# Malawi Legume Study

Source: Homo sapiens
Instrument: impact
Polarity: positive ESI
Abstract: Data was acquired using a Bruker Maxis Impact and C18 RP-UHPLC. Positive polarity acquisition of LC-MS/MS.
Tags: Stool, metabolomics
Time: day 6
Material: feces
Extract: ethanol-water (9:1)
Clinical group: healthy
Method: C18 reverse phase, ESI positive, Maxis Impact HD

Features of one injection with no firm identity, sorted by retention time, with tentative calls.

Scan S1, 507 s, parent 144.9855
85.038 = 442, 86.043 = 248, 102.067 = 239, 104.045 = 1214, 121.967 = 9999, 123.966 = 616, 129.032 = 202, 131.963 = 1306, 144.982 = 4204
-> Ion formula probably C5H2N2NaS+. Some main peaks are unassigned, so the spectrum may be mixed.

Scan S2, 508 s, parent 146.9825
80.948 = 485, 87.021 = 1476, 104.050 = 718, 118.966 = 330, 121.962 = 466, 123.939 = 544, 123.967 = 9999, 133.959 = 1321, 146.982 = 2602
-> Likely inorganic or metal-containing ion. A better scan would help confirm this.

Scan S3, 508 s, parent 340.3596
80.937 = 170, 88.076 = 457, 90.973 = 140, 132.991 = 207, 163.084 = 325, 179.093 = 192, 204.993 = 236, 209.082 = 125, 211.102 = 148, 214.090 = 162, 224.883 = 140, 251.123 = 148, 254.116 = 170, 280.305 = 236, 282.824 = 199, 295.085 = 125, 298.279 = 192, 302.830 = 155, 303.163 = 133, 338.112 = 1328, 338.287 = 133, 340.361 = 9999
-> Ion formula probably C22H46NO+. A better scan would help confirm this.

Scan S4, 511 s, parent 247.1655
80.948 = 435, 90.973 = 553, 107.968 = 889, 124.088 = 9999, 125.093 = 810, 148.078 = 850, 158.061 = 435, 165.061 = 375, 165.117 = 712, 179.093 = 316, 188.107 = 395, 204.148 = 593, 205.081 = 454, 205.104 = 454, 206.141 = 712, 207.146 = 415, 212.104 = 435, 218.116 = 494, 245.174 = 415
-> Ion formula probably C12H19N6+. A better scan would help confirm this.
Annotated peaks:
124.088 C6H10N3+
206.141 C10H16N5+ (loss of C2H3N)

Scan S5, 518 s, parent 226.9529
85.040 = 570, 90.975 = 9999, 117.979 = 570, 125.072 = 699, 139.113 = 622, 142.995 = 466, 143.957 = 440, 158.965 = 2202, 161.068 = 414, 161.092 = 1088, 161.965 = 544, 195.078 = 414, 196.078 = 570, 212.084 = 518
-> Probably not a sample metabolite as such: salt cluster ion, C3H3O6Na4+. A better scan would help confirm this.

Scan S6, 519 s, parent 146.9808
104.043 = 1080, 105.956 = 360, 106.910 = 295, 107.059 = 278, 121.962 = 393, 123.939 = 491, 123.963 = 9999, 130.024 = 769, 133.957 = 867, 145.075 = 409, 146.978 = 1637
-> Likely inorganic or metal-containing ion.

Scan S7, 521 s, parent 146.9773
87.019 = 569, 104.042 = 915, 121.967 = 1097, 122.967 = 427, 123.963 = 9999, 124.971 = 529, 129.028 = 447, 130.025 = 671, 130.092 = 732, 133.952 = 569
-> Likely inorganic or metal-containing ion.

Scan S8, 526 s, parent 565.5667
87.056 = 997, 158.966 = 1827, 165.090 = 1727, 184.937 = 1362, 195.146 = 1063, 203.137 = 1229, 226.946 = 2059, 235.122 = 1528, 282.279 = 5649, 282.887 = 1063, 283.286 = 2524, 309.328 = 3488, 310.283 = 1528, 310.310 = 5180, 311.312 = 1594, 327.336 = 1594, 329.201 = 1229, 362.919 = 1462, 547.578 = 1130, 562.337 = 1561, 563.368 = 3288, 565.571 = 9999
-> Ion formula probably C36H73N2O2+. A better scan would help confirm this.

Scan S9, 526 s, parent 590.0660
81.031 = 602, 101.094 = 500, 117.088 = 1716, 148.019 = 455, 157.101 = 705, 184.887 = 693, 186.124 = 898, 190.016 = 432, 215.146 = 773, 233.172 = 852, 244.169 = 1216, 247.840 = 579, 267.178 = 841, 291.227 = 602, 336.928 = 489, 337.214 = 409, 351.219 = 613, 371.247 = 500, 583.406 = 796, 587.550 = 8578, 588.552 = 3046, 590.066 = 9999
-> Likely inorganic or metal-containing ion. A better scan would help confirm this.

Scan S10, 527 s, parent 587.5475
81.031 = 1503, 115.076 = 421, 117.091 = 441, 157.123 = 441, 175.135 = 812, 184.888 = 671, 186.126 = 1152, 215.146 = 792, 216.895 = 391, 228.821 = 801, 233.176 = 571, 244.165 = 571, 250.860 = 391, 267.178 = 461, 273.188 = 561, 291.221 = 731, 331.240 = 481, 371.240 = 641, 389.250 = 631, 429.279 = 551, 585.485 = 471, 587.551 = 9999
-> Ion formula probably C36H72N2NaO2+. This ion alone may not settle the call.

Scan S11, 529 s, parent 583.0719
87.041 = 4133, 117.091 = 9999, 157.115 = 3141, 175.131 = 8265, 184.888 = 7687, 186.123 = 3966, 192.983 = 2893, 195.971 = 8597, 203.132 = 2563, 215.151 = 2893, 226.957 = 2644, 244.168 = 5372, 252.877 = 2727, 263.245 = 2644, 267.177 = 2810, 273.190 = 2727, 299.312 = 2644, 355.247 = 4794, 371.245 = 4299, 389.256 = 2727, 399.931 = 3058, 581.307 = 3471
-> Likely inorganic or metal-containing ion. A better scan would help confirm this.

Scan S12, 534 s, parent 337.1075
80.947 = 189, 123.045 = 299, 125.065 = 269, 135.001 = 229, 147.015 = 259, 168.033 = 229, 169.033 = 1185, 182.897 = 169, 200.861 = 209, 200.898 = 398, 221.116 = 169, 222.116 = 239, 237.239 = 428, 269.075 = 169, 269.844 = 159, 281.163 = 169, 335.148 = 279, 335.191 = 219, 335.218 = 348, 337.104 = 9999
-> Ion formula probably C18H18NaO5+. A better scan would help confirm this.

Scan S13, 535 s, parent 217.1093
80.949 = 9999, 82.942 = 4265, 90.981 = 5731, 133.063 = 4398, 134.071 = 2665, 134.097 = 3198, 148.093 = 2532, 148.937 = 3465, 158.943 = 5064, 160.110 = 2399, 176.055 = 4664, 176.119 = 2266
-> Likely inorganic or metal-containing ion. A better scan would help confirm this.

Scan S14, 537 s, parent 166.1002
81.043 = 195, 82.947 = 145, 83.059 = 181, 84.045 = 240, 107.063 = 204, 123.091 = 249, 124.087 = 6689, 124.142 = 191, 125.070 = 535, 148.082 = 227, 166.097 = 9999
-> Likely formula C8H11N3O ([M+H]+, ion C8H12N3O+).
Candidates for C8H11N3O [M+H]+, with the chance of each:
CC(=O)Nc1ccc(C)c(N)n1 (in silico) 0.06
CC(=O)Nc1nc(N)ccc1C (in silico) 0.04
not listed 0.90
Annotated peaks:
124.087 C6H10N3+ (loss of C2H2O)
125.070 C6H9N2O+ (loss of C2H3N)
166.097 precursor

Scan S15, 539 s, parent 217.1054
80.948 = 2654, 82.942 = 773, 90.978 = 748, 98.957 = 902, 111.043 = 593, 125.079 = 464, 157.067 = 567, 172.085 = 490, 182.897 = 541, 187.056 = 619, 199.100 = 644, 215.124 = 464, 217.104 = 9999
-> Likely inorganic or metal-containing ion. A better scan would help confirm this.

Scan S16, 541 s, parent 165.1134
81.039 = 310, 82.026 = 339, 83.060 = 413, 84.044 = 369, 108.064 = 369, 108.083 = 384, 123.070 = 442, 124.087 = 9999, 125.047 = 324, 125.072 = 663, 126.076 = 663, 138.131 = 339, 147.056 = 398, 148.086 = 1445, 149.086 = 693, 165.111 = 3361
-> Ion formula probably C8H13N4+. A better scan would help confirm this.
Annotated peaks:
83.060 C4H7N2+ (loss of C4H6N2)
124.087 C6H10N3+ (loss of C2H3N)
148.086 C8H10N3+ (loss of NH3)

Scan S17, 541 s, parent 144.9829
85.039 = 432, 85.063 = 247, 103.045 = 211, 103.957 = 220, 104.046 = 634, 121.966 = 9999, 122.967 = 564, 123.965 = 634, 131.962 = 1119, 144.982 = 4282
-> Ion formula probably C5H2N2NaS+. A better scan would help confirm this. Some main peaks are unassigned, so the spectrum may be mixed.

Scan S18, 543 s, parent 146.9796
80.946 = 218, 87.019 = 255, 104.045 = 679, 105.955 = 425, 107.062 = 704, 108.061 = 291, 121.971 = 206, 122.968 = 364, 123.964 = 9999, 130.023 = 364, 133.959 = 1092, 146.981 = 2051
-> Likely inorganic or metal-containing ion.

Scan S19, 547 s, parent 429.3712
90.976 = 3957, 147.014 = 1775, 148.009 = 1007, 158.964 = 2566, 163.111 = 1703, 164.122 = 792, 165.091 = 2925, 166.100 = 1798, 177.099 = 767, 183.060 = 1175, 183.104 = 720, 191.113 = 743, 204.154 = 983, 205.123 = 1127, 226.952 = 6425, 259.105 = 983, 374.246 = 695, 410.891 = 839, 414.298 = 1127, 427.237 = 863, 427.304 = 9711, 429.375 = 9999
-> Ion formula probably C29H49O2+. A better scan would help confirm this. Some main peaks are unassigned, so the spectrum may be mixed.

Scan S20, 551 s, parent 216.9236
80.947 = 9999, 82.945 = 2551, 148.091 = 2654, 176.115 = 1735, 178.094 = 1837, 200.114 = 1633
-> Probably not a sample metabolite as such: salt cluster ion, C2O2ClF3Na3+. A better scan would help confirm this.

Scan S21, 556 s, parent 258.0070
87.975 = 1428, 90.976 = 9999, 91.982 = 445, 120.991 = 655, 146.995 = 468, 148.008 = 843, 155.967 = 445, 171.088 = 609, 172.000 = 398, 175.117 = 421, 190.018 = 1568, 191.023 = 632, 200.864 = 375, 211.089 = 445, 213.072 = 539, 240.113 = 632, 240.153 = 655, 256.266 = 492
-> Likely inorganic or metal-containing ion. A better scan would help confirm this.

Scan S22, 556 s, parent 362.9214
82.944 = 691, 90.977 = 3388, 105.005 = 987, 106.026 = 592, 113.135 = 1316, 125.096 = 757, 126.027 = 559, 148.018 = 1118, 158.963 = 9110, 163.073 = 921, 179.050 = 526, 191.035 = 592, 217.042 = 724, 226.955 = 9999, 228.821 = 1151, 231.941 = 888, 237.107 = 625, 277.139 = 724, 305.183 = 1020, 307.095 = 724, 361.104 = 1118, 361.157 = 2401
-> Likely inorganic or metal-containing ion.
